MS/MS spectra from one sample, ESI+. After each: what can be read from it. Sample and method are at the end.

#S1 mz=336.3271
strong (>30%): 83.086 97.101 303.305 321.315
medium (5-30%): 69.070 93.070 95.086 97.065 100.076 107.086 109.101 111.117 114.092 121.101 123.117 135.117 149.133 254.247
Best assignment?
The ion is C22H42NO+. RT 1078 s.
Annotated peaks: 69.070 = C5H9+; 83.086 = C6H11+; 93.070 = C7H9+; 95.086 = C7H11+; 97.065 = C6H9O+; 97.101 = C7H13+; 100.076 = C5H10NO+; 107.086 = C8H11+; 109.101 = C8H13+; 111.117 = C8H15+; 114.092 = C6H12NO+; 121.101 = C9H13+; 123.117 = C9H15+; 135.117 = C10H15+; 149.133 = C11H17+; 254.247 = C16H32NO+

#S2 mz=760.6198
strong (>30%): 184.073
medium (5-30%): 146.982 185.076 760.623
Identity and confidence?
C43H87NO7P+; most likely C43H86NO7P as [M+H]+. No structure assigned. Class: Glycerophospholipids. RT 1297 s.
Annotated peaks: 184.073 = C5H15NO4P+; 760.623 = precursor

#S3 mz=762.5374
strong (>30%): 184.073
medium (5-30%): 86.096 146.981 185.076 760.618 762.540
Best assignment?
C44H77NO7P+; most likely C44H76NO7P as [M+H]+. No structure assigned. RT 1303 s.
Annotated peaks: 86.096 = C5H12N+; 184.073 = C5H15NO4P+; 762.540 = precursor

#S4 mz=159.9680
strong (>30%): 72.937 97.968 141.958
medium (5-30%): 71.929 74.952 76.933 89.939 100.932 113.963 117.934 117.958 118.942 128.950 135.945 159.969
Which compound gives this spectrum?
Reads as inorganic or metal-containing ion. RT 1348 s.

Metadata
Organism: Agelas (sponge)
Material: frozen sponge tissue
Extract: dichloromethane-methanol (1:1)
Setting: Solomon Islands
Method: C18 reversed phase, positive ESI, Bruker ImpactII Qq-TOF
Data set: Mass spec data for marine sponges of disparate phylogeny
